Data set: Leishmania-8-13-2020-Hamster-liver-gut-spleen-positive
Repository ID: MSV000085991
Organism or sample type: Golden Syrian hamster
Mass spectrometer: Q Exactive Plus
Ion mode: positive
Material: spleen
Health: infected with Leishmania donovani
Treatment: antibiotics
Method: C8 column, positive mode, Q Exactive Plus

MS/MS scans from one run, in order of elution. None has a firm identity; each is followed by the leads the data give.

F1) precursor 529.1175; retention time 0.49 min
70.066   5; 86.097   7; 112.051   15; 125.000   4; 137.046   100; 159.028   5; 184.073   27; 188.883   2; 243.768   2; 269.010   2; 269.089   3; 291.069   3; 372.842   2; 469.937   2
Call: Tentative formulas, best first: C17H22N8O10P+ 0.22. Low-mass fragments fit 112.051 C4H6N3O+, 86.097 C5H12N+, 70.066 C4H8N+.

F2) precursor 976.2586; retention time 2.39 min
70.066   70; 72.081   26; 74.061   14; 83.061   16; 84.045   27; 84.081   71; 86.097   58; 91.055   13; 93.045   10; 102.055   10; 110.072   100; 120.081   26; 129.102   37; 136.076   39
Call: Low-mass fragments fit 120.081 C8H10N+, 110.072 C5H8N3+, 102.055 C4H8NO2+, 93.045 C5H5N2+, 91.055 C7H7+, 86.097 C5H12N+, 84.081 C5H10N+, 84.045 C4H6NO+, 83.061 C4H7N2+, 74.061 C3H8NO+, 72.081 C4H10N+, 70.066 C4H8N+.

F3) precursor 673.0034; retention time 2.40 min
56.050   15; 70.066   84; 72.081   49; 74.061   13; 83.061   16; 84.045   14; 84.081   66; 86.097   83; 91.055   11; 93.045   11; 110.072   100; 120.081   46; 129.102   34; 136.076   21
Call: Low-mass fragments fit 120.081 C8H10N+, 110.072 C5H8N3+, 93.045 C5H5N2+, 91.055 C7H7+, 86.097 C5H12N+, 84.081 C5H10N+, 84.045 C4H6NO+, 83.061 C4H7N2+, 74.061 C3H8NO+, 72.081 C4H10N+, 70.066 C4H8N+, 56.050 C3H6N+.

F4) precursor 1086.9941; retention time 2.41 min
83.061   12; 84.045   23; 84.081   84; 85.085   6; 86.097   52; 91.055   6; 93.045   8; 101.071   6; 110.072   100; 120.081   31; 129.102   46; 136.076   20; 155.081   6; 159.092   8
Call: Low-mass fragments fit 159.092 C10H11N2+, 136.076 C8H10NO+, 120.081 C8H10N+, 110.072 C5H8N3+, 101.071 C4H9N2O+, 93.045 C5H5N2+, 91.055 C7H7+, 86.097 C5H12N+, 84.081 C5H10N+, 84.045 C4H6NO+, 83.061 C4H7N2+.

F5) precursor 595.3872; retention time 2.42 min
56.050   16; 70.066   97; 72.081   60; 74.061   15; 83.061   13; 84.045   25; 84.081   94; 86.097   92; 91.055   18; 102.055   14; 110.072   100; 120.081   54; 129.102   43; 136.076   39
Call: Low-mass fragments fit 120.081 C8H10N+, 110.072 C5H8N3+, 102.055 C4H8NO2+, 91.055 C7H7+, 86.097 C5H12N+, 84.081 C5H10N+, 84.045 C4H6NO+, 83.061 C4H7N2+, 74.061 C3H8NO+, 72.081 C4H10N+, 70.066 C4H8N+, 56.050 C3H6N+.

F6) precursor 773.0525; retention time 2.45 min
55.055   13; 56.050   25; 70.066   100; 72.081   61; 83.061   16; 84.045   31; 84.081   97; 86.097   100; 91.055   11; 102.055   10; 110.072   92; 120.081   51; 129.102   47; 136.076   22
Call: Low-mass fragments fit 120.081 C8H10N+, 110.072 C5H8N3+, 102.055 C4H8NO2+, 91.055 C7H7+, 86.097 C5H12N+, 84.081 C5H10N+, 84.045 C4H6NO+, 83.061 C4H7N2+, 72.081 C4H10N+, 70.066 C4H8N+, 56.050 C3H6N+, 55.055 C4H7+.

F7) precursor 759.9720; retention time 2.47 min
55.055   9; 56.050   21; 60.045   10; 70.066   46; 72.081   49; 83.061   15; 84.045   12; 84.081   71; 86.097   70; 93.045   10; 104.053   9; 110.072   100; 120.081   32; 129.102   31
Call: Low-mass fragments fit 120.081 C8H10N+, 110.072 C5H8N3+, 93.045 C5H5N2+, 86.097 C5H12N+, 84.081 C5H10N+, 84.045 C4H6NO+, 83.061 C4H7N2+, 72.081 C4H10N+, 70.066 C4H8N+, 60.045 C2H6NO+, 56.050 C3H6N+, 55.055 C4H7+.

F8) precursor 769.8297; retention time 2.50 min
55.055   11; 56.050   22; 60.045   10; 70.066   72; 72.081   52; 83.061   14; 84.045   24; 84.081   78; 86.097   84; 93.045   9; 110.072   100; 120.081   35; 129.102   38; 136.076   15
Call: Low-mass fragments fit 120.081 C8H10N+, 110.072 C5H8N3+, 93.045 C5H5N2+, 86.097 C5H12N+, 84.081 C5H10N+, 84.045 C4H6NO+, 83.061 C4H7N2+, 72.081 C4H10N+, 70.066 C4H8N+, 60.045 C2H6NO+, 56.050 C3H6N+, 55.055 C4H7+.

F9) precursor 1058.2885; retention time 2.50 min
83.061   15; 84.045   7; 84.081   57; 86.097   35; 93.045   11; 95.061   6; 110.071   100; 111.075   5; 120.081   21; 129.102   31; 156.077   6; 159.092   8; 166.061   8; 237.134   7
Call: Low-mass fragments fit 159.092 C10H11N2+, 156.077 C6H10N3O2+, 120.081 C8H10N+, 110.071 C5H8N3+, 95.061 C5H7N2+, 93.045 C5H5N2+, 86.097 C5H12N+, 84.081 C5H10N+, 84.045 C4H6NO+, 83.061 C4H7N2+.

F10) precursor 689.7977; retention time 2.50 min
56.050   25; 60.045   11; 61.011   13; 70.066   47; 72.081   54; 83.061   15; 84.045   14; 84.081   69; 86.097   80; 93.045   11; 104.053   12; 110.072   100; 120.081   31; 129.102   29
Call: Low-mass fragments fit 120.081 C8H10N+, 110.072 C5H8N3+, 93.045 C5H5N2+, 86.097 C5H12N+, 84.081 C5H10N+, 84.045 C4H6NO+, 83.061 C4H7N2+, 72.081 C4H10N+, 70.066 C4H8N+, 60.045 C2H6NO+, 56.050 C3H6N+.

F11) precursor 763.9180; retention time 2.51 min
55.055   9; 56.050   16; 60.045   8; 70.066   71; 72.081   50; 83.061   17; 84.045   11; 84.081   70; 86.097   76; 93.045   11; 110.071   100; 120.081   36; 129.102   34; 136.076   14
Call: Low-mass fragments fit 120.081 C8H10N+, 110.071 C5H8N3+, 93.045 C5H5N2+, 86.097 C5H12N+, 84.081 C5H10N+, 84.045 C4H6NO+, 83.061 C4H7N2+, 72.081 C4H10N+, 70.066 C4H8N+, 60.045 C2H6NO+, 56.050 C3H6N+, 55.055 C4H7+.

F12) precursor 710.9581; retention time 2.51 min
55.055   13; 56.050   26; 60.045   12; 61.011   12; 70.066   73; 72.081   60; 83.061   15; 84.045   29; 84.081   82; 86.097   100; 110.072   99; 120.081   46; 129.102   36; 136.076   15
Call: Low-mass fragments fit 120.081 C8H10N+, 110.072 C5H8N3+, 86.097 C5H12N+, 84.081 C5H10N+, 84.045 C4H6NO+, 83.061 C4H7N2+, 72.081 C4H10N+, 70.066 C4H8N+, 60.045 C2H6NO+, 56.050 C3H6N+, 55.055 C4H7+.

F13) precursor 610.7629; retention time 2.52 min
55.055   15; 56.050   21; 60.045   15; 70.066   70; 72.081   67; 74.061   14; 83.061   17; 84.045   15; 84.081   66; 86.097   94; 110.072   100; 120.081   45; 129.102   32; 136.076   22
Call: Low-mass fragments fit 120.081 C8H10N+, 110.072 C5H8N3+, 86.097 C5H12N+, 84.081 C5H10N+, 84.045 C4H6NO+, 83.061 C4H7N2+, 74.061 C3H8NO+, 72.081 C4H10N+, 70.066 C4H8N+, 60.045 C2H6NO+, 56.050 C3H6N+, 55.055 C4H7+.

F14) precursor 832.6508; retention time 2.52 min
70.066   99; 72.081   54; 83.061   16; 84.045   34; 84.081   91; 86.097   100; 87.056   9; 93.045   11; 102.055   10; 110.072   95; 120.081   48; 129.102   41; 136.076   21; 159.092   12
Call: Low-mass fragments fit 159.092 C10H11N2+, 120.081 C8H10N+, 110.072 C5H8N3+, 102.055 C4H8NO2+, 93.045 C5H5N2+, 87.056 C3H7N2O+, 86.097 C5H12N+, 84.081 C5H10N+, 84.045 C4H6NO+, 83.061 C4H7N2+, 72.081 C4H10N+, 70.066 C4H8N+.

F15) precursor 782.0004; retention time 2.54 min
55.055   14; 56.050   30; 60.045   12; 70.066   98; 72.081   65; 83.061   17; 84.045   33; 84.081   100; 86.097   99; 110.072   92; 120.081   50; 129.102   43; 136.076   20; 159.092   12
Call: Low-mass fragments fit 159.092 C10H11N2+, 120.081 C8H10N+, 110.072 C5H8N3+, 86.097 C5H12N+, 84.081 C5H10N+, 84.045 C4H6NO+, 83.061 C4H7N2+, 72.081 C4H10N+, 70.066 C4H8N+, 60.045 C2H6NO+, 56.050 C3H6N+, 55.055 C4H7+.

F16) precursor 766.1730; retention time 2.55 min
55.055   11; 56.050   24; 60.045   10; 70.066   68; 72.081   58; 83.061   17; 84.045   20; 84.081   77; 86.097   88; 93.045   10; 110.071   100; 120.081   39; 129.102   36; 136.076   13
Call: Low-mass fragments fit 120.081 C8H10N+, 110.071 C5H8N3+, 93.045 C5H5N2+, 86.097 C5H12N+, 84.081 C5H10N+, 84.045 C4H6NO+, 83.061 C4H7N2+, 72.081 C4H10N+, 70.066 C4H8N+, 60.045 C2H6NO+, 56.050 C3H6N+, 55.055 C4H7+.

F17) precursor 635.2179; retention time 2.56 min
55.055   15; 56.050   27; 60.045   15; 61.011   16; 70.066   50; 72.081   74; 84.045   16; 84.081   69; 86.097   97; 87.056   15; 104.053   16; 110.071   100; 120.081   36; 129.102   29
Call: Tentative formulas, best first: C28H35N4O13+ 0.09. Low-mass fragments fit 120.081 C8H10N+, 110.071 C5H8N3+, 87.056 C3H7N2O+, 86.097 C5H12N+, 84.081 C5H10N+, 84.045 C4H6NO+, 72.081 C4H10N+, 70.066 C4H8N+, 60.045 C2H6NO+, 56.050 C3H6N+, 55.055 C4H7+.

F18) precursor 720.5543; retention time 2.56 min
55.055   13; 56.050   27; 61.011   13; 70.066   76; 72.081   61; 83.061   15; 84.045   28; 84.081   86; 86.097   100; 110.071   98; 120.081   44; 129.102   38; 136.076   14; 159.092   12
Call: Low-mass fragments fit 159.092 C10H11N2+, 120.081 C8H10N+, 110.071 C5H8N3+, 86.097 C5H12N+, 84.081 C5H10N+, 84.045 C4H6NO+, 83.061 C4H7N2+, 72.081 C4H10N+, 70.066 C4H8N+, 56.050 C3H6N+, 55.055 C4H7+.

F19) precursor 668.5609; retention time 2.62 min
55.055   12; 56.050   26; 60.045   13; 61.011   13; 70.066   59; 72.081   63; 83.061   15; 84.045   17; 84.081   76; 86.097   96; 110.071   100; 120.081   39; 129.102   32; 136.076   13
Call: Low-mass fragments fit 120.081 C8H10N+, 110.071 C5H8N3+, 86.097 C5H12N+, 84.081 C5H10N+, 84.045 C4H6NO+, 83.061 C4H7N2+, 72.081 C4H10N+, 70.066 C4H8N+, 60.045 C2H6NO+, 56.050 C3H6N+, 55.055 C4H7+.

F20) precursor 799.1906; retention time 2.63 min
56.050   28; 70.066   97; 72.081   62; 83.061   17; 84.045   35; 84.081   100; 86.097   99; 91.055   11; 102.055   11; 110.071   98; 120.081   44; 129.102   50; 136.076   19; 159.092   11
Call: Low-mass fragments fit 159.092 C10H11N2+, 120.081 C8H10N+, 110.071 C5H8N3+, 102.055 C4H8NO2+, 91.055 C7H7+, 86.097 C5H12N+, 84.081 C5H10N+, 84.045 C4H6NO+, 83.061 C4H7N2+, 72.081 C4H10N+, 70.066 C4H8N+, 56.050 C3H6N+.

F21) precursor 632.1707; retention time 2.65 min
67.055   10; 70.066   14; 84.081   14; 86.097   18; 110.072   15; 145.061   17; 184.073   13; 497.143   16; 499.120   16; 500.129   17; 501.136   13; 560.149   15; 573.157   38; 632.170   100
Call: Mass differences fit C5H8O4 to 500.129. Low-mass fragments fit 145.061 C5H9N2O3+, 110.072 C5H8N3+, 86.097 C5H12N+, 84.081 C5H10N+, 70.066 C4H8N+, 67.055 C5H7+.

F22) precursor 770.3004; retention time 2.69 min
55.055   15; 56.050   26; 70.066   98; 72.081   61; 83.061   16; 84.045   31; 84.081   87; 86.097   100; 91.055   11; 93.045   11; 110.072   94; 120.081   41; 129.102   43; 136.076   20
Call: Low-mass fragments fit 120.081 C8H10N+, 110.072 C5H8N3+, 93.045 C5H5N2+, 91.055 C7H7+, 86.097 C5H12N+, 84.081 C5H10N+, 84.045 C4H6NO+, 83.061 C4H7N2+, 72.081 C4H10N+, 70.066 C4H8N+, 56.050 C3H6N+, 55.055 C4H7+.

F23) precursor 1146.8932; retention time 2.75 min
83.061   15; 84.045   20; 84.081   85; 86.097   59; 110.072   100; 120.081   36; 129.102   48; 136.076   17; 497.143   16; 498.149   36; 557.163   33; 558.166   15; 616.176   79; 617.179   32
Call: Low-mass fragments fit 120.081 C8H10N+, 110.072 C5H8N3+, 86.097 C5H12N+, 84.081 C5H10N+, 84.045 C4H6NO+, 83.061 C4H7N2+.

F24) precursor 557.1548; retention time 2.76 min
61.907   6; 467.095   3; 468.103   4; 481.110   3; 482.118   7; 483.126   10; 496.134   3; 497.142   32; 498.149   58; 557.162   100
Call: Tentative formulas, best first: C33H26NaO7+ 0.36.

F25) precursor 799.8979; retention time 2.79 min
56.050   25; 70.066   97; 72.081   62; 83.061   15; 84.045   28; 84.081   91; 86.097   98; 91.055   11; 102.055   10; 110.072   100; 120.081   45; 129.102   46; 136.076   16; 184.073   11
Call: Low-mass fragments fit 136.076 C8H10NO+, 120.081 C8H10N+, 110.072 C5H8N3+, 102.055 C4H8NO2+, 91.055 C7H7+, 86.097 C5H12N+, 84.081 C5H10N+, 84.045 C4H6NO+, 83.061 C4H7N2+, 72.081 C4H10N+, 70.066 C4H8N+, 56.050 C3H6N+.

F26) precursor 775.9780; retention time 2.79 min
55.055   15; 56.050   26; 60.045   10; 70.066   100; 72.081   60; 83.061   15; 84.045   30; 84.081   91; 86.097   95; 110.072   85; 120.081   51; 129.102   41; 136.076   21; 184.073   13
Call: Low-mass fragments fit 120.081 C8H10N+, 110.072 C5H8N3+, 86.097 C5H12N+, 84.081 C5H10N+, 84.045 C4H6NO+, 83.061 C4H7N2+, 72.081 C4H10N+, 70.066 C4H8N+, 60.045 C2H6NO+, 56.050 C3H6N+, 55.055 C4H7+.

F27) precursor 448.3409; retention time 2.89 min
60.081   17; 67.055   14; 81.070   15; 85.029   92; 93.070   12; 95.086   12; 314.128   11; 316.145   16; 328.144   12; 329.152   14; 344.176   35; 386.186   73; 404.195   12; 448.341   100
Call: The ion is C27H46NO4+.

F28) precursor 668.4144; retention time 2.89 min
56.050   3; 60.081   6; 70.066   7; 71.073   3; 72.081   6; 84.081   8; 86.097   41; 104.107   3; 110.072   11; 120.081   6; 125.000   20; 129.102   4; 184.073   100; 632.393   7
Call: Low-mass fragments fit 120.081 C8H10N+, 110.072 C5H8N3+, 86.097 C5H12N+, 84.081 C5H10N+, 72.081 C4H10N+, 70.066 C4H8N+, 60.081 C3H10N+.

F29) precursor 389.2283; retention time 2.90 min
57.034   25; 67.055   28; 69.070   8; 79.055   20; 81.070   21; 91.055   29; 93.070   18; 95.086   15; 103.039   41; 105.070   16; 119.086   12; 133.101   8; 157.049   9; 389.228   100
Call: Tentative formulas, best first: C18H33N2O7+ 0.15. Low-mass fragments fit 133.101 C10H13+, 119.086 C9H11+, 105.070 C8H9+, 103.039 C4H7O3+, 95.086 C7H11+, 93.070 C7H9+, 91.055 C7H7+, 81.070 C6H9+, 79.055 C6H7+, 69.070 C5H9+, 67.055 C5H7+, 57.034 C3H5O+.
